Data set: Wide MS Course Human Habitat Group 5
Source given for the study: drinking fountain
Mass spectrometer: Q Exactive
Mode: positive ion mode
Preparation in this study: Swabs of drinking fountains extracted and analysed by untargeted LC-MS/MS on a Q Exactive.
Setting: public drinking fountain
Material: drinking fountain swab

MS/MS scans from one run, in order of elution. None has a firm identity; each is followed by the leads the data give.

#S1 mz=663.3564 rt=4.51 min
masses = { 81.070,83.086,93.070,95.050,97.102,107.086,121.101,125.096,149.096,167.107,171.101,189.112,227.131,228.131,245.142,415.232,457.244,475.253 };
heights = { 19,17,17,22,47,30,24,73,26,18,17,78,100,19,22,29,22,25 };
annotation = ["C6H9+","C6H11+","C7H9+","C6H7O+","C7H13+","C8H11+","","","","C10H15O2+","C9H15O3+","C9H17O4+","","","","C21H35O8+","C23H37O9+","C23H39O10+"]
ID: Ion C32H55O14+, likely [M+H]+ of C32H54O14; structure open. Estimated probability 0.89.

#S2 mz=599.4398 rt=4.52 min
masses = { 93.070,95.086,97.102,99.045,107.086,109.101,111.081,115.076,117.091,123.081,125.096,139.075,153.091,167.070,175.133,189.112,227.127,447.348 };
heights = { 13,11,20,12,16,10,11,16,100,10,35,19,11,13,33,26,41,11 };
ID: Low-mass fragments fit 117.091 C6H13O2+, 115.076 C6H11O2+, 111.081 C7H11O+, 109.101 C8H13+, 107.086 C8H11+, 99.045 C5H7O2+, 97.102 C7H13+, 95.086 C7H11+, 93.070 C7H9+. Candidate ion formulas, none certain: C36H59N2O5+, score 0.13.

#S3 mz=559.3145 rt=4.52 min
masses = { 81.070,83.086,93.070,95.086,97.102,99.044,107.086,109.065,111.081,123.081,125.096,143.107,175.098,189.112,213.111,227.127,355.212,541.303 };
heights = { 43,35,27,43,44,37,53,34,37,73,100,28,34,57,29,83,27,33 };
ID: Mass differences fit H2O to 541.303. Low-mass fragments fit 143.107 C8H15O2+, 111.081 C7H11O+, 109.065 C7H9O+, 107.086 C8H11+, 99.044 C5H7O2+, 97.102 C7H13+, 95.086 C7H11+, 93.070 C7H9+, 83.086 C6H11+, 81.070 C6H9+.

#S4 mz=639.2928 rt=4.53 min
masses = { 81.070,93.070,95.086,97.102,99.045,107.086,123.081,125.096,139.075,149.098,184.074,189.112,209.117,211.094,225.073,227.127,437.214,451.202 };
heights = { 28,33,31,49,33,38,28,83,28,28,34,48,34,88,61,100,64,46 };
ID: Low-mass fragments fit 107.086 C8H11+, 99.045 C5H7O2+, 97.102 C7H13+, 95.086 C7H11+, 93.070 C7H9+, 81.070 C6H9+.

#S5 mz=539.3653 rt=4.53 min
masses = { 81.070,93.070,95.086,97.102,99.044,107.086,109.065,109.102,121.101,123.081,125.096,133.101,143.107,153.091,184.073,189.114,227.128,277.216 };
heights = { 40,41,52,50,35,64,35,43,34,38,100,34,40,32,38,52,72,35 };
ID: Low-mass fragments fit 143.107 C8H15O2+, 133.101 C10H13+, 109.102 C8H13+, 109.065 C7H9O+, 107.086 C8H11+, 99.044 C5H7O2+, 97.102 C7H13+, 95.086 C7H11+, 93.070 C7H9+, 81.070 C6H9+.

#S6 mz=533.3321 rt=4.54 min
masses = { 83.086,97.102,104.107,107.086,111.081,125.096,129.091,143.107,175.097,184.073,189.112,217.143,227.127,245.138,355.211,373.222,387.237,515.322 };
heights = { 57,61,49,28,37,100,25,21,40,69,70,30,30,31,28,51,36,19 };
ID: Mass differences fit H2O to 515.322. Low-mass fragments fit 143.107 C8H15O2+, 129.091 C7H13O2+, 111.081 C7H11O+, 107.086 C8H11+, 104.107 C5H14NO+, 97.102 C7H13+, 83.086 C6H11+. Possible markers: 104.107 (choline).

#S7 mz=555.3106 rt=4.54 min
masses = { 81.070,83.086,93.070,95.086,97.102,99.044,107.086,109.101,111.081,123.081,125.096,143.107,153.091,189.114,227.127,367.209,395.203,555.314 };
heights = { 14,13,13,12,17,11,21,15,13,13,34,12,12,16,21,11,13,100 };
annotation = ["C6H9+","C6H11+","C7H9+","C7H11+","C7H13+","C5H7O2+","C8H11+","C8H13+","C7H11O+","","","C8H15O2+","C9H13O2+","","C12H19O4+","C18H32NaO6+","C19H32NaO7+","C27H48NaO10+ precursor"]
ID: Ion formula probably C27H48NaO10+.

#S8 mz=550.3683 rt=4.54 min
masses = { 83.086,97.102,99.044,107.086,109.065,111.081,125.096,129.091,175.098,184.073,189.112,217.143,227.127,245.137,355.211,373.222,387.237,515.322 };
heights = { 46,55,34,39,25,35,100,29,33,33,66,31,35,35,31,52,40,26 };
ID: Low-mass fragments fit 129.091 C7H13O2+, 111.081 C7H11O+, 109.065 C7H9O+, 107.086 C8H11+, 99.044 C5H7O2+, 97.102 C7H13+, 83.086 C6H11+.

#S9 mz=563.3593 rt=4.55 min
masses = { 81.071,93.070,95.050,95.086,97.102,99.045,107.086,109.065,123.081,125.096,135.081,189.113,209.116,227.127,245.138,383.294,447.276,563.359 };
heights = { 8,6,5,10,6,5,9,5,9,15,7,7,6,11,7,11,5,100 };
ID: Candidate ion formulas, none certain: C32H51O8+, score 0.58; C33H47N4O4+, score 0.29. Assuming C32H51O8+: assigned ions: 447.276 C26H39O6+, 383.294 C26H39O2+, 245.138 C12H21O5+, 227.127 C12H19O4+, 189.113 C9H17O4+, 109.065 C7H9O+, 107.086 C8H11+, 99.045 C5H7O2+, 97.102 C7H13+, 95.086 C7H11+, 95.050 C6H7O+, 93.070 C7H9+, 81.071 C6H9+.

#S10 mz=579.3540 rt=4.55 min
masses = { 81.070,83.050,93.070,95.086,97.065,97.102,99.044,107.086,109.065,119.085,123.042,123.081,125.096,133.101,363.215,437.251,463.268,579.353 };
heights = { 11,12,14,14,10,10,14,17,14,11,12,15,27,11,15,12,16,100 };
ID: Low-mass fragments fit 133.101 C10H13+, 119.085 C9H11+, 109.065 C7H9O+, 107.086 C8H11+, 99.044 C5H7O2+, 97.102 C7H13+, 97.065 C6H9O+, 95.086 C7H11+, 93.070 C7H9+, 83.050 C5H7O+, 81.070 C6H9+.

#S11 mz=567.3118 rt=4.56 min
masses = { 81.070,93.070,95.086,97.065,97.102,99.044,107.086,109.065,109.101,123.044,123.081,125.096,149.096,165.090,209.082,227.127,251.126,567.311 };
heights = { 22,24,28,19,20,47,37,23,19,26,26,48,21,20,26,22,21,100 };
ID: Low-mass fragments fit 109.101 C8H13+, 109.065 C7H9O+, 107.086 C8H11+, 99.044 C5H7O2+, 97.102 C7H13+, 97.065 C6H9O+, 95.086 C7H11+, 93.070 C7H9+, 81.070 C6H9+. Candidate ion formulas, none certain: C25H47N2O12+, score 0.38.

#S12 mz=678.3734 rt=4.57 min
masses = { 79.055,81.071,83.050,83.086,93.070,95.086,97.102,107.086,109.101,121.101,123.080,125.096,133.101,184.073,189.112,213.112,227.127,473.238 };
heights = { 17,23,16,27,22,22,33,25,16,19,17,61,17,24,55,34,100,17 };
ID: Low-mass fragments fit 133.101 C10H13+, 109.101 C8H13+, 107.086 C8H11+, 97.102 C7H13+, 95.086 C7H11+, 93.070 C7H9+, 83.086 C6H11+, 83.050 C5H7O+, 81.071 C6H9+, 79.055 C6H7+.

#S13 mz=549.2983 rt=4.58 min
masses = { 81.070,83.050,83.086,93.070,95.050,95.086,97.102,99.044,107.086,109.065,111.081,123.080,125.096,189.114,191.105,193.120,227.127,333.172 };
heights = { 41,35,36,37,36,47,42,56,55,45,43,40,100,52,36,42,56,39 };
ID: Low-mass fragments fit 111.081 C7H11O+, 109.065 C7H9O+, 107.086 C8H11+, 99.044 C5H7O2+, 97.102 C7H13+, 95.086 C7H11+, 95.050 C6H7O+, 93.070 C7H9+, 83.086 C6H11+, 83.050 C5H7O+, 81.070 C6H9+.

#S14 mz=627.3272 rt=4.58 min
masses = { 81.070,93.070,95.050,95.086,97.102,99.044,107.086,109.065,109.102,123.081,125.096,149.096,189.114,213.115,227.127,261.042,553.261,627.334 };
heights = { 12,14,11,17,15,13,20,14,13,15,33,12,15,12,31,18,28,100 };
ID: Low-mass fragments fit 109.102 C8H13+, 109.065 C7H9O+, 107.086 C8H11+, 99.044 C5H7O2+, 97.102 C7H13+, 95.086 C7H11+, 95.050 C6H7O+, 93.070 C7H9+, 81.070 C6H9+.

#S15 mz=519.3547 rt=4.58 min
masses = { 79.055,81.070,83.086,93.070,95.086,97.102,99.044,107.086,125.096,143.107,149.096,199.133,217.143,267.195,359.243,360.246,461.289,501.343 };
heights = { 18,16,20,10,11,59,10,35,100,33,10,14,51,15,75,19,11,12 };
annotation = ["C6H7+","C6H9+","C6H11+","C7H9+","C7H11+","C7H13+","C5H7O2+","C8H11+","","C8H15O2+","","C11H19O3+","C11H21O4+","C16H27O3+","C19H35O6+","","","C27H49O8+ loss of H2O"]
ID: Ion formula probably C27H51O9+.

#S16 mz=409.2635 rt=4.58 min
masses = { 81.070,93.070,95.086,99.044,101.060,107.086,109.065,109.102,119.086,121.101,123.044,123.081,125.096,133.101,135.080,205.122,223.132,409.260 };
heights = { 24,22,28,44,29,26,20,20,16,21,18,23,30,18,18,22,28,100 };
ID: Low-mass fragments fit 133.101 C10H13+, 123.044 C7H7O2+, 119.086 C9H11+, 109.102 C8H13+, 109.065 C7H9O+, 107.086 C8H11+, 101.060 C5H9O2+, 99.044 C5H7O2+, 95.086 C7H11+, 93.070 C7H9+, 81.070 C6H9+. Candidate ion formulas, none certain: C21H37N4O2S+, score 0.08.

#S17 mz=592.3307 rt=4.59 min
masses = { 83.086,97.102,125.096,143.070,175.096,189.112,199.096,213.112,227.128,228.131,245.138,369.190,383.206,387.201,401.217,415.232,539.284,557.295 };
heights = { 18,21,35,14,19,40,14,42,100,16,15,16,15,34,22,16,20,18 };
annotation = ["C6H11+","C7H13+","","C7H11O3+","C8H15O4+","C9H17O4+","C10H15O4+","C11H17O4+","C12H19O4+","","C12H21O5+","C19H29O7+","C20H31O7+","C19H31O8+","C20H33O8+","C21H35O8+","C28H43O10+ loss of 2 H2O + NH3","C28H45O11+ loss of H2O + NH3"]
ID: Ion formula probably C28H50NO12+.

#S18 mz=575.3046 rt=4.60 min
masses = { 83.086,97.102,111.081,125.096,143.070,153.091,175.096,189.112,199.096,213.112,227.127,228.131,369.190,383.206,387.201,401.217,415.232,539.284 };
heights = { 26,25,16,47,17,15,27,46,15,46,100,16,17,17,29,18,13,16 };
annotation = ["C6H11+","C7H13+","C7H11O+","","C7H11O3+","C9H13O2+","C8H15O4+","C9H17O4+","C10H15O4+","C11H17O4+","C12H19O4+","","C19H29O7+","C20H31O7+","C19H31O8+","C20H33O8+","C21H35O8+","C28H43O10+ loss of 2 H2O"]
ID: Ion formula probably C28H47O12+.

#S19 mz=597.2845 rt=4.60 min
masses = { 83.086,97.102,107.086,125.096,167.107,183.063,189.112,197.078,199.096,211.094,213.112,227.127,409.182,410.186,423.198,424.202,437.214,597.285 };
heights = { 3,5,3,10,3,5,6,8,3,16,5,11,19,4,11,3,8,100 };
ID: Low-mass fragments fit 107.086 C8H11+, 97.102 C7H13+, 83.086 C6H11+.

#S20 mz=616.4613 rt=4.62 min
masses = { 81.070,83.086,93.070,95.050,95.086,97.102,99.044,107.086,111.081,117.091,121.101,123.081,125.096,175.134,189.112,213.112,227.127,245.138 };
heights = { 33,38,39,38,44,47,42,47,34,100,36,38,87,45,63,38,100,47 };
annotation = ["C6H9+","C6H11+","C7H9+","C6H7O+","C7H11+","C7H13+","C5H7O2+","C8H11+","C7H11O+","C6H13O2+","","","","","C9H17O4+","C11H17O4+","C12H19O4+","C12H21O5+"]
ID: Ion formula probably C30H66NO11+. A better scan would help confirm this. Estimated probability 0.83.

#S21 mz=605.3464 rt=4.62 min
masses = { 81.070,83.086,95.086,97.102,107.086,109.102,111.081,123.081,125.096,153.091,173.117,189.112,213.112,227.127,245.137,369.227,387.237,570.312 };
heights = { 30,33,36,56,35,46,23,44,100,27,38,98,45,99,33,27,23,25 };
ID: Candidate ion formulas, none certain: C37H49O7+, score 0.73. If right, neutral C37H48O7, [M+H]+. Assuming C37H49O7+: assigned ions: 387.237 C20H35O7+, 369.227 C20H33O6+, 245.137 C12H21O5+, 227.127 C12H19O4+, 213.112 C11H17O4+, 189.112 C9H17O4+, 173.117 C9H17O3+, 153.091 C9H13O2+, 111.081 C7H11O+, 109.102 C8H13+, 107.086 C8H11+, 97.102 C7H13+, 95.086 C7H11+, 83.086 C6H11+, 81.070 C6H9+.

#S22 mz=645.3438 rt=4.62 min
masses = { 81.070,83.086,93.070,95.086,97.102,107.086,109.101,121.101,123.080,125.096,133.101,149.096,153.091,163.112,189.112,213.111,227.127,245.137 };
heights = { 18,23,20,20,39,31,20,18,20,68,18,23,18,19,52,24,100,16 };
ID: Low-mass fragments fit 133.101 C10H13+, 109.101 C8H13+, 107.086 C8H11+, 97.102 C7H13+, 95.086 C7H11+, 93.070 C7H9+, 83.086 C6H11+, 81.070 C6H9+. Candidate ion formulas, none certain: C27H53N2O15+, score 0.13.

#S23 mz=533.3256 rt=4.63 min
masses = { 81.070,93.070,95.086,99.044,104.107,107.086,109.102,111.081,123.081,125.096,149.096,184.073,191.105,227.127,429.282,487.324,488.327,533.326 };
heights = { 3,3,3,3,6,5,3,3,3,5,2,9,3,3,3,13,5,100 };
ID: Low-mass fragments fit 111.081 C7H11O+, 109.102 C8H13+, 107.086 C8H11+, 104.107 C5H14NO+, 99.044 C5H7O2+, 95.086 C7H11+, 93.070 C7H9+, 81.070 C6H9+. Possible markers: 104.107 (choline).

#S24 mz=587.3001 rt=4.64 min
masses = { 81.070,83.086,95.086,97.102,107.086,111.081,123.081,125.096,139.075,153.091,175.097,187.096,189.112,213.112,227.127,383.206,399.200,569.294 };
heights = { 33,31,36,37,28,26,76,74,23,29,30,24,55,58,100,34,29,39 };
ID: Low-mass fragments fit 111.081 C7H11O+, 107.086 C8H11+, 97.102 C7H13+, 95.086 C7H11+, 83.086 C6H11+, 81.070 C6H9+. Candidate ion formulas, none certain: C29H48O10P+, score 0.11; C31H48NaO7S+, score 0.10.

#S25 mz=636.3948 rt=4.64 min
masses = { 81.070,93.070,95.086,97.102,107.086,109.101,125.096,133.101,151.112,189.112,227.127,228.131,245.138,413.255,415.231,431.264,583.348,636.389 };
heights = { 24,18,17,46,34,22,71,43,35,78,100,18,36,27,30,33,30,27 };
annotation = ["C6H9+","C7H9+","C7H11+","C7H13+","C8H11+","C8H13+","","C10H13+","C10H15O+","C9H17O4+","C12H19O4+","","C12H21O5+","C22H37O7+","C21H35O8+","C22H39O8+","C31H51O10+ loss of 2 H2O + NH3","C31H58NO12+ precursor"]
ID: Ion formula probably C31H58NO12+.
